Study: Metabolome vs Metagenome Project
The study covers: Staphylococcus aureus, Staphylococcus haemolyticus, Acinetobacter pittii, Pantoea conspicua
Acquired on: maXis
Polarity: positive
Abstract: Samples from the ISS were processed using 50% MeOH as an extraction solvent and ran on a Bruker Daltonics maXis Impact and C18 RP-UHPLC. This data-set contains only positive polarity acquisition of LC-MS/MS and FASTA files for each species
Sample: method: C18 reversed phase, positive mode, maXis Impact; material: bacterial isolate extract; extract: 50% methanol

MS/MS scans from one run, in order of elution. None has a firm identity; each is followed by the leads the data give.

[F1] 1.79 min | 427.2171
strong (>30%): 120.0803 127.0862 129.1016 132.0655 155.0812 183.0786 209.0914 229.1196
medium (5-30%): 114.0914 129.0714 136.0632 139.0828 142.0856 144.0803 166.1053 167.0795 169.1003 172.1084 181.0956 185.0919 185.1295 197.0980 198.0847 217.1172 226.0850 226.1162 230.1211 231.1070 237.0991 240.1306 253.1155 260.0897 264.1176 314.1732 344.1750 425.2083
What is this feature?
Fragments with one fitting formula: 169.1003 C13H13+, 144.0803 C10H10N+, 132.0655 C5H10NO3+, 120.0803 C8H10N+, 114.0914 C6H12NO+. Possible markers: 120.0803 (phenylalanine immonium).

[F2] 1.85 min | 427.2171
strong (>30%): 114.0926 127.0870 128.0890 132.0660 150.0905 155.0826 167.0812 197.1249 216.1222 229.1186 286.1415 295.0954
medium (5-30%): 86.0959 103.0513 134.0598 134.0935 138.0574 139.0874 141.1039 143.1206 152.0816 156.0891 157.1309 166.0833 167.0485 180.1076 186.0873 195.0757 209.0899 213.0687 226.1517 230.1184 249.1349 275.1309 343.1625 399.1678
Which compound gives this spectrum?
Fragments with one fitting formula: 132.0660 C5H10NO3+, 127.0870 C6H11N2O+, 86.0959 C5H12N+. Possible markers: 86.0959 (leucine or isoleucine immonium).

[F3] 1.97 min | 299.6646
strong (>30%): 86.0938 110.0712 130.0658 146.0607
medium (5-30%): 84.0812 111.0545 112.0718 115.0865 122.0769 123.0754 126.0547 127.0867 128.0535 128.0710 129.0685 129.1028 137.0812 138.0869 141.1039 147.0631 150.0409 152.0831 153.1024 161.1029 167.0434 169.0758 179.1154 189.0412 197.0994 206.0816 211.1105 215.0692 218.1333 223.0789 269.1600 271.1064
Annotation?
Fragments with one fitting formula: 84.0812 C5H10N+. Possible markers: 84.0812 (lysine or pipecolate immonium).

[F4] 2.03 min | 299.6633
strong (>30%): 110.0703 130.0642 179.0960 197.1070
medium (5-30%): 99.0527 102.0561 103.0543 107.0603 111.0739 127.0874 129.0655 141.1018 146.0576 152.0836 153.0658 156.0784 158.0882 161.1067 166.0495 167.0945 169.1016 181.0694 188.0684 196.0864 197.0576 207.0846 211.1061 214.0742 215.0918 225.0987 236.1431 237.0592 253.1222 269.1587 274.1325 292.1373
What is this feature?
Not annotated.

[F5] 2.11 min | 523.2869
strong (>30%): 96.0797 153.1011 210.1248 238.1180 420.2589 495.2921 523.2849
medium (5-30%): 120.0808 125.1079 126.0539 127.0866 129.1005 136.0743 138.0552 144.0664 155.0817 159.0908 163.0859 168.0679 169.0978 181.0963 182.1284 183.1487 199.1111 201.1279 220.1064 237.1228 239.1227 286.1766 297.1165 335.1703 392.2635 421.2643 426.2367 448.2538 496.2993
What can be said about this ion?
Mass differences fit CO to 495.2921, C2H5NO2 to 448.2538. Fragments with one fitting formula: 159.0908 C10H11N2+, 138.0552 C7H8NO2+, 127.0866 C6H11N2O+, 125.1079 C7H13N2+, 120.0808 C8H10N+, 96.0797 C6H10N+. Possible markers: 159.0908 (tryptophan immonium).

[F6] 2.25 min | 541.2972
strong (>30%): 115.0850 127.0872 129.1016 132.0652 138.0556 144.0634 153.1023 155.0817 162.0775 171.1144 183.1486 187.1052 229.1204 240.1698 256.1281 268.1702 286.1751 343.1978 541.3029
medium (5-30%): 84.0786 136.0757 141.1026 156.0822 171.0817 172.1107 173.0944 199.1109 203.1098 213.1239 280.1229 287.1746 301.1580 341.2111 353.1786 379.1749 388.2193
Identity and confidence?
Fragments with one fitting formula: 153.1023 C8H13N2O+, 141.1026 C7H13N2O+, 136.0757 C8H10NO+, 132.0652 C5H10NO3+, 127.0872 C6H11N2O+. Possible markers: 136.0757 (tyrosine immonium).

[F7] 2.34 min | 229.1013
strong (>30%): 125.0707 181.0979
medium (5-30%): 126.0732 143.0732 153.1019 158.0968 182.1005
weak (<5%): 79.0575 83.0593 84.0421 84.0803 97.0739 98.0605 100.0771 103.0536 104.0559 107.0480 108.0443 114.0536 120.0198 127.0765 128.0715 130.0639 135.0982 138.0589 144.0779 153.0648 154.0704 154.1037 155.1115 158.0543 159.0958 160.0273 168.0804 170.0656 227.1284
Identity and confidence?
Tentative composition C10H17N2O2S+. The call may need more than this one scan.

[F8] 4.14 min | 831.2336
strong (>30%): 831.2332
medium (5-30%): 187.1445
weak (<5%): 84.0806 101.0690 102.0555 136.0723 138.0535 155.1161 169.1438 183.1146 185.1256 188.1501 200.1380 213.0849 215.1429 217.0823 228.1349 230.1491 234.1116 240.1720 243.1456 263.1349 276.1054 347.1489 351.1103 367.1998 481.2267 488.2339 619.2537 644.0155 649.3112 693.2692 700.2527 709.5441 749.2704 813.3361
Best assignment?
Fragments with one fitting formula: 169.1438 C8H17N4+, 102.0555 C4H8NO2+, 84.0806 C5H10N+. Possible markers: 84.0806 (lysine or pipecolate immonium).

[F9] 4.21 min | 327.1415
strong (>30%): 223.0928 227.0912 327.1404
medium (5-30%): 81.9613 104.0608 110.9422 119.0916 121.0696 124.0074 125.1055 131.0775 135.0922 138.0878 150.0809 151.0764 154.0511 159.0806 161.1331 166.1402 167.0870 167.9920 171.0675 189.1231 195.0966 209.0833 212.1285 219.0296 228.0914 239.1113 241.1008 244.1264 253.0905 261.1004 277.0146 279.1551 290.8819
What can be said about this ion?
Tentative composition C14H24NaO7+. The call may need more than this one scan.

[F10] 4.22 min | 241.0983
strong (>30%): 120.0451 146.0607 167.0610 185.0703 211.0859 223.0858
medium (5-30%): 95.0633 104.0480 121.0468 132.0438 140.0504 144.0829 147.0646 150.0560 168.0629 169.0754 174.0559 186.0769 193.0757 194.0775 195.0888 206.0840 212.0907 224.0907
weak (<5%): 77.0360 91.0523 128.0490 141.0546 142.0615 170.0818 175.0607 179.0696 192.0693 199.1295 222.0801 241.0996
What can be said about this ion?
Likely formula C14H12N2O2 ([M+H]+, ion C14H13N2O2+). This scan alone may not settle the call.
Structure candidates for C14H12N2O2 [M+H]+, most likely first: 24% CCOC(=O)c1cc2c(cn1)[nH]c1ccccc12; 6% 1-Ethoxycarbonyl-beta-carboline, CCOC(=O)c1nccc2c1[nH]c1ccccc12; 70% not listed
Peak formulas, by exact mass: 223.0858 C14H11N2O+ (H2O lost); 211.0859 C13H11N2O+ (CH2O lost); 206.0840 C14H10N2+•; 193.0757 C13H9N2+ (CH4O2 lost); 185.0703 C11H9N2O+ (C3H4O lost); 169.0754 C11H9N2+ (C3H4O2 lost); 132.0438 C8H6NO+; 128.0490 C9H6N+

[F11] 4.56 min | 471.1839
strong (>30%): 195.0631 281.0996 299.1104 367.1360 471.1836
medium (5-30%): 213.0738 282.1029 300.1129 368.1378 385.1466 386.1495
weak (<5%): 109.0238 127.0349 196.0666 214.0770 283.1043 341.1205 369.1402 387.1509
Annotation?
Likely CC(O)CC(=O)OC(C)CC(=O)OC(C)CC(=O)OC(C)CC(=O)OC(C)CC(=O)O (C20H32O11, [M+Na]+). Likely class: Carboxylic acids and derivatives.
Structure candidates for C20H32O11 [M+Na]+, most likely first: 78% CC(O)CC(=O)OC(C)CC(=O)OC(C)CC(=O)OC(C)CC(=O)OC(C)CC(=O)O; 22% not listed
Peak formulas, by exact mass: 471.1836 C20H32NaO11+ precursor; 213.0738 C8H14NaO5+; 195.0631 C8H12NaO4+

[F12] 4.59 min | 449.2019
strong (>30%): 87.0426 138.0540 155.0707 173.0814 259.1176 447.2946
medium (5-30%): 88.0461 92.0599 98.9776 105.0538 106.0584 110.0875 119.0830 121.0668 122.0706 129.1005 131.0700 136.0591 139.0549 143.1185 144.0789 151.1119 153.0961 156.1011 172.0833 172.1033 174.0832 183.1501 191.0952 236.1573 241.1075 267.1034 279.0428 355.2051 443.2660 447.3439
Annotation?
Fragments with one fitting formula: 155.0707 C8H11O3+, 151.1119 C10H15O+, 122.0706 C6H8N3+, 105.0538 C4H9O3+.

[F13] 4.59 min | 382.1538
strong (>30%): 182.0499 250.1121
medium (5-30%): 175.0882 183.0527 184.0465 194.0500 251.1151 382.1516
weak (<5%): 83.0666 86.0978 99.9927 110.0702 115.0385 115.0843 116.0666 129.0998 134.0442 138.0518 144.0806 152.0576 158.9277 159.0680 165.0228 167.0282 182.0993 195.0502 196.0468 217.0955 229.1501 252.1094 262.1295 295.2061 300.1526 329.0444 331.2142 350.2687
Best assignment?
Likely CSc1nc(NCC=C(C)C)c2ncn(C3OC(CO)C(O)C3O)c2n1 (C16H23N5O4S, [M+H]+). Likely class: Purine nucleosides.
Structure candidates for C16H23N5O4S [M+H]+, most likely first: 72% CSc1nc(NCC=C(C)C)c2ncn(C3OC(CO)C(O)C3O)c2n1; 28% not listed
Peak formulas, by exact mass: 382.1516 C16H24N5O4S+ precursor; 250.1121 C11H16N5S+ (piece *n1cnc2c(NCC=C(C)C)nc(SC)nc21); 195.0502 C7H7N4O3+; 184.0465 C5H6N5O3+

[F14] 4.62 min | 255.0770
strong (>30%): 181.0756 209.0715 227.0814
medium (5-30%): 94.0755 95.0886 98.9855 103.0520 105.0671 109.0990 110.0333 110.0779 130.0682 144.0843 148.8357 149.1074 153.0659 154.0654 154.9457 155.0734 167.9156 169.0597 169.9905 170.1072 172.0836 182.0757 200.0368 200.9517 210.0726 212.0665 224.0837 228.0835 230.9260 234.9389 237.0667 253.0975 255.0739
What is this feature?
Likely formula C14H10N2O3 ([M+H]+, ion C14H11N2O3+).
Peak formulas, by exact mass: 255.0739 C14H11N2O3+ precursor; 237.0667 C14H9N2O2+ (H2O lost); 227.0814 C13H11N2O2+ (CO lost); 209.0715 C13H9N2O+ (CH2O2 lost); 181.0756 C12H9N2+ (C2H2O3 lost); 154.0654 C11H8N+

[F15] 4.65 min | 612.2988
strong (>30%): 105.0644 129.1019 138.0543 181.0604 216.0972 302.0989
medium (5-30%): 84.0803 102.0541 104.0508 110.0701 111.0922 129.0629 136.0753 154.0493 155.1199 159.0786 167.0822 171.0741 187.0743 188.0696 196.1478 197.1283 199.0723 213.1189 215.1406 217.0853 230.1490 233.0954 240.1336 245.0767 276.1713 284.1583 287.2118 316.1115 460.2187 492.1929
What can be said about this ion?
Fragments with one fitting formula: 111.0922 C6H11N2+, 110.0701 C5H8N3+, 102.0541 C4H8NO2+, 84.0803 C5H10N+. Possible markers: 84.0803 (lysine or pipecolate immonium).

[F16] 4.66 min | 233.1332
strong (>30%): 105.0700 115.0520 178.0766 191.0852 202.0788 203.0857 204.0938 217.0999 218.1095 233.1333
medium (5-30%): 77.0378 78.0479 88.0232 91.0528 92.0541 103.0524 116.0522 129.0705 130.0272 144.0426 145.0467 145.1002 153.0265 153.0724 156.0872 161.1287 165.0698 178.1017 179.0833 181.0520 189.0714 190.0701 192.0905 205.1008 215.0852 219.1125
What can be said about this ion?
Tentative composition C18H17+. The call may need more than this one scan.
